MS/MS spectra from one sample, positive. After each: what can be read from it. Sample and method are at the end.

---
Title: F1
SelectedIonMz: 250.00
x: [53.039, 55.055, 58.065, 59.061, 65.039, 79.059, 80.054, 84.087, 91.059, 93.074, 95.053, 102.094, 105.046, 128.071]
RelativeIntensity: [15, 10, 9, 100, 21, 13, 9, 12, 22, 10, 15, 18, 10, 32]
Likely inorganic or metal-containing ion. A better scan would help confirm this. Observed at 391 s.

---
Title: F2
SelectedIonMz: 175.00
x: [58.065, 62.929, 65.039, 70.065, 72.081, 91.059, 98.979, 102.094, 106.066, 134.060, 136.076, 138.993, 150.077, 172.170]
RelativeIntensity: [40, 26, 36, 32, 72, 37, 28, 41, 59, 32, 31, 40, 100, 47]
Likely inorganic or metal-containing ion. A better scan would help confirm this. Observed at 392 s.

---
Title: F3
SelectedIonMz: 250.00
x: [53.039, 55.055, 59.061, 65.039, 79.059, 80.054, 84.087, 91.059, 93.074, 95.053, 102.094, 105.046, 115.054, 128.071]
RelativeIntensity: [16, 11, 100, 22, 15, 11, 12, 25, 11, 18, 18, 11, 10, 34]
Likely inorganic or metal-containing ion. A better scan would help confirm this. Observed at 392 s.

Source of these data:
Study organism: Air samples (PM2.5)
Acquired on: Q Exactive HF-X
Preparation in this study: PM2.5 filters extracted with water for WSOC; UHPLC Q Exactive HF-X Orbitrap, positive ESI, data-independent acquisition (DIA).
Extract: water (water-soluble organic compounds)
Material: PM2.5 air particulate
Study: MCOH LC-Orbitrap HRMS ESI+ WSOC Dataset
